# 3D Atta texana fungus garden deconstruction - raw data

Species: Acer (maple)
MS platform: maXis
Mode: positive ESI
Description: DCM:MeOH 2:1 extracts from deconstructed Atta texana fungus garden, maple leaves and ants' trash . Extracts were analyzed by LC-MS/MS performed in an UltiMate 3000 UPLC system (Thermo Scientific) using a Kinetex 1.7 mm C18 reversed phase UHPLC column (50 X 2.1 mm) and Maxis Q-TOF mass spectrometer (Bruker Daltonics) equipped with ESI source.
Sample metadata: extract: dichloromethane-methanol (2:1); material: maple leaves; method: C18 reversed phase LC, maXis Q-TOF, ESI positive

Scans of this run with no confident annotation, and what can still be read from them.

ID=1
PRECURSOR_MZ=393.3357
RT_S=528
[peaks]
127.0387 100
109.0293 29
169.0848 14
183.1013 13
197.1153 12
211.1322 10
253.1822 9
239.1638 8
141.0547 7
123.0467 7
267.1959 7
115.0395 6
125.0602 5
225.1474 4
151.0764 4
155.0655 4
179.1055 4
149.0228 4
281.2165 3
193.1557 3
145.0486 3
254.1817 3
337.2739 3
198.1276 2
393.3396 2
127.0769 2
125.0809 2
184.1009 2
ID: Low-mass fragments fit 141.0547 C7H9O3+, 127.0387 C6H7O3+, 115.0395 C5H7O3+.

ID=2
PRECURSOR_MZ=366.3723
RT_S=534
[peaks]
135.1162 100 = C10H15+
97.1014 83 = C7H13+
149.1320 77 = C11H17+
111.0804 75 = C7H11O+
121.1004 75 = C9H13+
107.0852 74 = C8H11+
366.3711 68 = C24H48NO+ precursor
100.0747 64 = C5H10NO+
114.0910 54 = C6H12NO+
97.0644 54 = C6H9O+
349.3430 54
95.0859 52 = C7H11+
111.1165 47 = C8H15+
109.1018 46 = C8H13+
331.3366 43 = C24H43+ loss of H2O + NH3
139.1132 39
125.0973 38
163.1477 35 = C12H19+
191.1789 30 = C14H23+ loss of C10H25NO
128.1083 29
123.1175 28 = C9H15+
177.1646 24 = C13H21+ loss of C11H27NO
184.1684 23
181.1566 22
156.1361 22
219.2094 21
142.1246 21
170.1541 20 = C10H20NO+ loss of C14H28
ID: A weak lead: FA 24:1 amide, C24H47NO, [M+H]+. Estimated probability 0.52.

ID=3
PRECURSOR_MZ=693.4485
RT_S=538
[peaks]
595.4702 100 = C39H63O4+ loss of H3PO4
261.2205 85 = C18H29O+
335.2571 51 = C21H35O3+
596.4718 37
135.1174 23 = C10H15+
317.2469 19 = C21H33O2+
149.1319 15 = C11H17+
243.2105 14 = C18H27+
262.2233 14
121.1010 14 = C9H13+
173.1324 13 = C13H17+
336.2597 12
159.1162 12 = C12H15+
147.1163 12 = C11H15+
107.0853 11 = C8H11+
161.1320 11 = C12H17+
597.4733 10
145.1003 9 = C11H13+
187.1465 9
173.0207 9 = C3H10O6P+
131.0843 8
119.0862 8 = C9H11+
163.1489 8 = C12H19+
133.1007 8 = C10H13+
95.0859 7 = C7H11+
318.2500 7
201.1650 6
98.9850 6 = H4O4P+
ID: Probably PA 36:6, C39H65O8P, as [M+H]+. Estimated probability 0.74.

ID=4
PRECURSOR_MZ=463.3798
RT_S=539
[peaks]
153.0546 100 = C8H9O3+
141.0540 55 = C7H9O3+
137.0605 34 = C8H9O2+
193.0869 31
177.0895 22
165.0517 18
179.0702 17 = C10H11O3+
417.3324 16
154.0596 15
194.0900 15
175.0756 15 = C11H11O2+
167.0675 15
221.1179 14 = C13H17O3+
151.0759 14 = C9H11O2+
121.1034 11
139.0761 11 = C8H11O2+
107.0859 11 = C8H11+
191.1086 9
149.1338 9
165.0881 9
217.1154 8
418.3353 8
181.0849 7 = C10H13O3+
207.0995 6
138.0637 6
97.1021 6
203.1118 6
163.0777 6
ID: C29H51O4+; most likely C29H50O4 as [M+H]+. No structure assigned. A better scan would help confirm this. Estimated probability 0.77.
Ranked candidates for C29H50O4 [M+H]+: Alpha-Tocospiro A, CC(=O)C1(O)C(C)=C(C)C(=O)C12CCC(C)(CCCC(C)CCCC(C)CCCC(C)C)O2 0.06; CC(=O)C12OC(C)(CCCC(C)CCCC(C)CCCC(C)C)CCC1(O)C(=O)C(C)=C2C 0.04; CC1=C(C)C(=O)C2(CCC(C)(O)CCCC(C)CCCC(C)CCCC(C)C)OC2(C)C1=O 0.03; not listed 0.87

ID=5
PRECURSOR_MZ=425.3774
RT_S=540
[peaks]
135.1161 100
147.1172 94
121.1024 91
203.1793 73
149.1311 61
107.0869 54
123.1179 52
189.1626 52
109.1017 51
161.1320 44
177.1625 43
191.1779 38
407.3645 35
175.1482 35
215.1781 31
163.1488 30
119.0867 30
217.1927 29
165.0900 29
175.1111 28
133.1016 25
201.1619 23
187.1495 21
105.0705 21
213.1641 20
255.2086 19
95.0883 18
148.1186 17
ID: Ion formula C30H49O+; adduct and structure open.

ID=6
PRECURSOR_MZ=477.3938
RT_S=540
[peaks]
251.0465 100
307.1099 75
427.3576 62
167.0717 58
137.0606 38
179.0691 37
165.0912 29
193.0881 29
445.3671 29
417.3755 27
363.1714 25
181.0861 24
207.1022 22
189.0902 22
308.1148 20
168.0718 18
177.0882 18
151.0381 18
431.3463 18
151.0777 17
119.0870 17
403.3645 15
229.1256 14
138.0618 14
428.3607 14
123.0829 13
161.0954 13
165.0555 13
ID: Ion formula probably C30H53O4+.

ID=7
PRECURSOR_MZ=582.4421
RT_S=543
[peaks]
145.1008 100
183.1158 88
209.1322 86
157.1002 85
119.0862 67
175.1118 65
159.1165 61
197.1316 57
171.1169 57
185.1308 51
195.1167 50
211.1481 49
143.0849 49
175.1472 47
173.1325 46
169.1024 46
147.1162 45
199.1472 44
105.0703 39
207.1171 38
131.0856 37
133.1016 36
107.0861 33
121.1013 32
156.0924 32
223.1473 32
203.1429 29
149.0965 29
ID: Low-mass fragments fit 173.1325 C13H17+, 171.1169 C13H15+, 159.1165 C12H15+, 149.0965 C10H13O+, 147.1162 C11H15+, 145.1008 C11H13+, 143.0849 C11H11+, 133.1016 C10H13+, 131.0856 C10H11+, 121.1013 C9H13+, 119.0862 C9H11+, 107.0861 C8H11+, 105.0703 C8H9+.

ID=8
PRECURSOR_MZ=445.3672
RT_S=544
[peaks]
139.0764 100
179.0706 55 = C10H11O3+
165.0913 47 = C10H13O2+
137.0601 44 = C8H9O2+
151.0755 37 = C9H11O2+
109.1032 36
107.0864 31 = C8H11+
205.1946 30 = C15H25+
95.0848 26 = C7H11+
135.1174 26 = C10H15+
149.1329 25 = C11H17+
417.3743 24
163.1483 23 = C12H19+
219.2095 23 = C16H27+
203.1081 22
123.1150 22
175.1110 21 = C12H15O+
159.1180 18
167.0668 16
123.0815 16
177.1660 16
179.1059 14 = C11H15O2+
111.1182 14
121.1009 14 = C9H13+
193.0848 14 = C11H13O3+
307.2987 13 = C21H39O+ loss of C8H10O2
177.0906 13 = C11H13O2+
147.1133 13
ID: Ion formula probably C29H49O3+. Estimated probability 0.88.

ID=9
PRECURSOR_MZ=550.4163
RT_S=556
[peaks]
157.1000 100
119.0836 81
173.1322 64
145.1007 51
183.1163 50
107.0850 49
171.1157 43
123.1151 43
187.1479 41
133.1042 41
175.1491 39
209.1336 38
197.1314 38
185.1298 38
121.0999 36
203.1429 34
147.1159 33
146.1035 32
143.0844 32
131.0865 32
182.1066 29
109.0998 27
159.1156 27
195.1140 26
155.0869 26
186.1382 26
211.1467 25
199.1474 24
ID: Low-mass fragments fit 173.1322 C13H17+, 147.1159 C11H15+, 145.1007 C11H13+, 107.0850 C8H11+.

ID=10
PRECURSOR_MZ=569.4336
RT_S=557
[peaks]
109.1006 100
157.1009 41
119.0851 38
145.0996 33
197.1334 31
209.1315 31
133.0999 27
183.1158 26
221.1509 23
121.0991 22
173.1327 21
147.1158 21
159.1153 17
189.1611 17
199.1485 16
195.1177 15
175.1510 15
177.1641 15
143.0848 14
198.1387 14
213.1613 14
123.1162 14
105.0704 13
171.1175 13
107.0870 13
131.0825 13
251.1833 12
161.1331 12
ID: Low-mass fragments fit 173.1327 C13H17+, 161.1331 C12H17+, 157.1009 C12H13+, 143.0848 C11H11+, 123.1162 C9H15+, 119.0851 C9H11+, 109.1006 C8H13+, 105.0704 C8H9+.

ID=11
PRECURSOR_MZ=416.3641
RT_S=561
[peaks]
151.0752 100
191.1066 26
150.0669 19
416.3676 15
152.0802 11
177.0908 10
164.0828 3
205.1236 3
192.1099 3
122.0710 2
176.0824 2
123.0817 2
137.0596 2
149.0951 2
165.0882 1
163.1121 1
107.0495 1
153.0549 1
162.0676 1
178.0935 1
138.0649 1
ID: Formula candidates: C24H51NO2P+ (67% of fragment height).

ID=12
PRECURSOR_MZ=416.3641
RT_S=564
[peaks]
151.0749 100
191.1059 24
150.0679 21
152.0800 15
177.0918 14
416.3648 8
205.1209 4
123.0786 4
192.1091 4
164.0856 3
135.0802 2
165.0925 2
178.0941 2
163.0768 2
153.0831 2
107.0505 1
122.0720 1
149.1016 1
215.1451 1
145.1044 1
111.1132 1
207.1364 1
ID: Formula candidates: C24H51NO2P+ (56% of fragment height).

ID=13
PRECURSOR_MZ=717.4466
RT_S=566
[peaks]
619.4681 100 = C39H64NaO4+ loss of H3PO4
597.4893 67
620.4741 44
598.4939 36 = C37H67NaO4+•
120.9650 27
617.4550 17
618.4474 16
437.2047 15 = C21H35NaO6P+
147.1163 11 = C11H15+
455.2124 11
175.1447 10
264.2462 10
345.1806 9
131.0874 9
107.0835 9
95.0886 8
595.4738 8
173.1293 8
261.2166 8
599.4842 8
121.1013 8 = C9H13+
440.2246 8
203.1066 7 = C13H15O2+
204.1349 7
227.1777 7
341.2422 7
438.2121 7
319.2579 6
ID: C39H67NaO8P+; most likely C39H67O8P as [M+Na]+. No structure assigned. Likely class: Glycerophospholipids. Estimated probability 0.89.

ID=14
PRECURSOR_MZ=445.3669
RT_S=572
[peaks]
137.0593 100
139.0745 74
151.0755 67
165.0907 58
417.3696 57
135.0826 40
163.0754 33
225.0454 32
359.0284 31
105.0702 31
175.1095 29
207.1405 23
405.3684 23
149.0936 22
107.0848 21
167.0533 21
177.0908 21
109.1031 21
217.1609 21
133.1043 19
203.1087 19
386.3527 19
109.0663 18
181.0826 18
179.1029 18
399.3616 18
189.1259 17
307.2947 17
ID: Ion formula probably C29H49O3+.

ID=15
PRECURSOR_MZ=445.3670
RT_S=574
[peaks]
179.0692 100 = C10H11O3+
151.0750 94 = C9H11O2+
181.0853 68 = C10H13O3+
445.3660 25 = C29H49O3+ precursor
135.0794 23 = C9H11O+
139.0752 22 = C8H11O2+
189.0905 22 = C12H13O2+
153.0916 20 = C9H13O2+
175.1090 20
165.0900 19 = C10H13O2+
359.0270 18
152.0793 18
177.0912 17 = C11H13O2+
193.0857 17 = C11H13O3+
109.0997 15
225.0407 15
207.0992 15
203.1045 15
413.3366 14
217.1193 12
149.0618 11
175.0735 10
165.0549 10 = C9H9O3+
207.1374 10 = C13H19O2+
161.0968 10 = C11H13O+
167.0583 10
222.1215 9
171.1181 9
ID: Ion formula probably C29H49O3+. A better scan would help confirm this. Estimated probability 0.81.

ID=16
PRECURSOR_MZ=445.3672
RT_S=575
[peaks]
151.0750 100 = C9H11O2+
179.0705 70 = C10H11O3+
181.0853 46 = C10H13O3+
177.0902 15 = C11H13O2+
203.1056 15 = C13H15O2+
189.0906 13 = C12H13O2+
193.0843 11
135.0801 11 = C9H11O+
180.0752 11
217.1227 10 = C14H17O2+
221.1166 10 = C13H17O3+
445.3657 10 = C29H49O3+ precursor
165.0903 10 = C10H13O2+
175.0756 9 = C11H11O2+
139.0745 8 = C8H11O2+
207.0999 8
152.0797 8
167.0562 7
153.0905 7 = C9H13O2+
225.0426 7
359.0290 6
163.0750 6 = C10H11O2+
161.0604 6 = C10H9O2+
231.1397 6
137.0591 5 = C8H9O2+
109.0995 5
149.0958 5 = C10H13O+
191.1069 5 = C12H15O2+
ID: Ion formula probably C29H49O3+. Estimated probability 0.81.

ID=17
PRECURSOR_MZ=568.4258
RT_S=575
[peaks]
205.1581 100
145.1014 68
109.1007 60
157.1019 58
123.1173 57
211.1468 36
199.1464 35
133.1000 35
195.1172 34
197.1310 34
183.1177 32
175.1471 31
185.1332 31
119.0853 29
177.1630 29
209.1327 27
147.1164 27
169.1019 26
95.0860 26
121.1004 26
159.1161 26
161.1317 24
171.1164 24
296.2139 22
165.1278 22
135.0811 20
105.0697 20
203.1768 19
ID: Low-mass fragments fit 171.1164 C13H15+, 165.1278 C11H17O+, 161.1317 C12H17+, 159.1161 C12H15+, 147.1164 C11H15+, 145.1014 C11H13+, 123.1173 C9H15+, 121.1004 C9H13+, 119.0853 C9H11+, 109.1007 C8H13+, 105.0697 C8H9+, 95.0860 C7H11+.

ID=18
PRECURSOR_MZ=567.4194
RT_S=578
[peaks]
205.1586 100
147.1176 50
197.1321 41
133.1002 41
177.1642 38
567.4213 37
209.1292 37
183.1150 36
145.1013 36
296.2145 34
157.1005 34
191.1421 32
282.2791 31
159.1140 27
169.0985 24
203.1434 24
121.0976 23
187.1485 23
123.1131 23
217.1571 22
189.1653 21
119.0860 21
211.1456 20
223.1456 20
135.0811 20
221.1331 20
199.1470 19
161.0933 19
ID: Low-mass fragments fit 157.1005 C12H13+, 145.1013 C11H13+, 119.0860 C9H11+.

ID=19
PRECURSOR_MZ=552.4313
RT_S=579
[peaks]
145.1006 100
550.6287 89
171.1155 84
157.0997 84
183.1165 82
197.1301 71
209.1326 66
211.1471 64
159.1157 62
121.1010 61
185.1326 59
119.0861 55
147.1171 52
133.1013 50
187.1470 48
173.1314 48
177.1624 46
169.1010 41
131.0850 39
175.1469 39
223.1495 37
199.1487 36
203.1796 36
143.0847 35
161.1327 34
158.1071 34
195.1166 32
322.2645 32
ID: Low-mass fragments fit 169.1010 C13H13+, 161.1327 C12H17+, 147.1171 C11H15+, 145.1006 C11H13+, 143.0847 C11H11+, 133.1013 C10H13+, 131.0850 C10H11+, 121.1010 C9H13+, 119.0861 C9H11+.
